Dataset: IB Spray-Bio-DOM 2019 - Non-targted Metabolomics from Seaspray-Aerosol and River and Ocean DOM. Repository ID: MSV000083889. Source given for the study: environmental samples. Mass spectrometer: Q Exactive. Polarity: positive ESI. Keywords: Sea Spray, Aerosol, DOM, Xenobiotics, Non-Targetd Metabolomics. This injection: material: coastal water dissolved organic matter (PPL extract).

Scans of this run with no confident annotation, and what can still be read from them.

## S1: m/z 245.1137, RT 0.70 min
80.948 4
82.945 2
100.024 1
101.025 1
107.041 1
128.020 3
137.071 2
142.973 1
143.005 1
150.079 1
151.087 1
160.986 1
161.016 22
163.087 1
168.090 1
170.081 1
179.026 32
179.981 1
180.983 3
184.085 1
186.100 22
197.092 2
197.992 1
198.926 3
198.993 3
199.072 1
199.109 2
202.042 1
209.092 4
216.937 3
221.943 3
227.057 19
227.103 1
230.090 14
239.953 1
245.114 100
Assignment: Composition C10H17N2O5+; not identified further. A better scan would help confirm this.

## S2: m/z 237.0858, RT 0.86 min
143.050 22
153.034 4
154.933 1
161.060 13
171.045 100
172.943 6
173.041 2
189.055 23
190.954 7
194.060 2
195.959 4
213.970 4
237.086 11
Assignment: Probably not a sample metabolite as such: calcium adduct ion, CaC11H19NS+. (p = 0.50)

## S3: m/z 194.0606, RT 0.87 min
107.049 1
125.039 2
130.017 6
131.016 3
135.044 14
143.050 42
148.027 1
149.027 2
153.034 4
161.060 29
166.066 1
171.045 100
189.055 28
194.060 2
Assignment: Probably not a sample metabolite as such: calcium adduct ion, CaC7H12N3O+. (p = 0.75)

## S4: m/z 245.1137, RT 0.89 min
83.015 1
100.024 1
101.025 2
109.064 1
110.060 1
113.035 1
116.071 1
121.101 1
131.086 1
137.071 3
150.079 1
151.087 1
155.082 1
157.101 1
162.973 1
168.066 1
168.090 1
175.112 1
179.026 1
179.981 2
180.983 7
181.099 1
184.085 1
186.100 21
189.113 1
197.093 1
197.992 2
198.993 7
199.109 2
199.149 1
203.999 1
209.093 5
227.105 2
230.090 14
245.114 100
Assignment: Tentatively Palythine, COC1=C(N)CC(O)(CO)CC1=NCC(=O)O (C10H16N2O5, [M+H]+). Class: Carboxylic acids and derivatives. (p = 0.55).
Fragment ions: 245.114 C10H17N2O5+ precursor; 230.090 C9H14N2O5+•; 209.093 C10H13N2O3+ (2 H2O lost); 199.109 C9H15N2O3+ (CH2O2 lost); 151.087 C8H11N2O+ (C2H6O4 lost); 137.071 C7H9N2O+; 113.035 C4H5N2O2+
Candidates for C10H16N2O5 [M+H]+, with the chance of each: 0.55 Palythine, COC1=C(N)CC(O)(CO)CC1=NCC(=O)O; 0.45 not listed

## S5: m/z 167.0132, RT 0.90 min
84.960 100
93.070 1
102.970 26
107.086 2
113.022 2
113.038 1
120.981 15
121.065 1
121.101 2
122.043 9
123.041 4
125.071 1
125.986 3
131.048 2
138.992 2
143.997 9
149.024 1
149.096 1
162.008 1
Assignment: Reads as inorganic or metal-containing ion. (p = 0.80)

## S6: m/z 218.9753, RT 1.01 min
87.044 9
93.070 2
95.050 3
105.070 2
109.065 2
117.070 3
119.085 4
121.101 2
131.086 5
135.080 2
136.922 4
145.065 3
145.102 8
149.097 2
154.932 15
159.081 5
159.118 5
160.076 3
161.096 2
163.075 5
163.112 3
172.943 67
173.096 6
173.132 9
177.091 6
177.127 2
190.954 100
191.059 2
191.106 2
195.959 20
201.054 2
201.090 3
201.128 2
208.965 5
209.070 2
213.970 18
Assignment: Reads as inorganic or metal-containing ion. (p = 0.80)

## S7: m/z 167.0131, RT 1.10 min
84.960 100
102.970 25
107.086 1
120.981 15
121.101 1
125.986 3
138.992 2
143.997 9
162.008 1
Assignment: Reads as inorganic or metal-containing ion. (p = 0.80)

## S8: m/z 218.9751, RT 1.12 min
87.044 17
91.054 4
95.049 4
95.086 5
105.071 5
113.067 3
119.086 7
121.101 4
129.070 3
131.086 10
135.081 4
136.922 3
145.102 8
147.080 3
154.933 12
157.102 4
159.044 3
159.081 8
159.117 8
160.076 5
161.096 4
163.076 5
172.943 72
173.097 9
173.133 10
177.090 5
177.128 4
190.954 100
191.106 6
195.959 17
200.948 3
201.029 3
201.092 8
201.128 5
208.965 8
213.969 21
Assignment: Reads as inorganic or metal-containing ion. A better scan would help confirm this. (p = 0.78)

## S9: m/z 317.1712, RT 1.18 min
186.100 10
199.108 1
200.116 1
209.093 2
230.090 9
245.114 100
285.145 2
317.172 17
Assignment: C14H25N2O6+; most likely C14H24N2O6 as [M+H]+. No structure assigned. Class: Carboxylic acids and derivatives. (p = 0.73).
Fragment ions: 317.172 C14H25N2O6+ precursor; 245.114 C10H17N2O5+ (C4H8O lost)

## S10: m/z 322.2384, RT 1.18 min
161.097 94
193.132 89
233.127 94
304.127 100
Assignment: Ion formula probably C19H32NO3+.

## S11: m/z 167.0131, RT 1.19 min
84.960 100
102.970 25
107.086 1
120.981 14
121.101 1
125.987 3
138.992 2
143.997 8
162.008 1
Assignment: Reads as inorganic or metal-containing ion. (p = 0.80)

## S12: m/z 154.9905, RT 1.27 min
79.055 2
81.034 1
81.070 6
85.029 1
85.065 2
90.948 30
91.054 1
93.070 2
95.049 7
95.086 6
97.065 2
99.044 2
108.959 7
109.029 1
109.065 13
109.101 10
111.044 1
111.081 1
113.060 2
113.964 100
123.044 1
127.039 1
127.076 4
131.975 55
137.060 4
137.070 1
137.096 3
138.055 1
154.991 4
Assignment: Probably not a sample metabolite as such: iron adduct ion, FeC4H7N2O+. (p = 0.92)

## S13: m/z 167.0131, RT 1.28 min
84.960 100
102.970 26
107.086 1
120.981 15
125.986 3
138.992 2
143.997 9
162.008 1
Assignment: Reads as inorganic or metal-containing ion. (p = 0.80)

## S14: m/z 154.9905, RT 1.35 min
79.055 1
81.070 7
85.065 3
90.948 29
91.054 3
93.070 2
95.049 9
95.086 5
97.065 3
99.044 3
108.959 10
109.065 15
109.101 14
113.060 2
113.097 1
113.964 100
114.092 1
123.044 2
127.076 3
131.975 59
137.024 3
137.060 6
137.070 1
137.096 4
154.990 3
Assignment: Probably not a sample metabolite as such: iron adduct ion, FeC4H7N2O+. (p = 0.92)

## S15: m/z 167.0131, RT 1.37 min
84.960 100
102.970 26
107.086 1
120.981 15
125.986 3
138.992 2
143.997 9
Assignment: Reads as inorganic or metal-containing ion. (p = 0.80)

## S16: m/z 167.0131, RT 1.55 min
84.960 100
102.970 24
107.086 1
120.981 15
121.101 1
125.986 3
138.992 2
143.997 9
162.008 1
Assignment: Reads as inorganic or metal-containing ion. (p = 0.80)
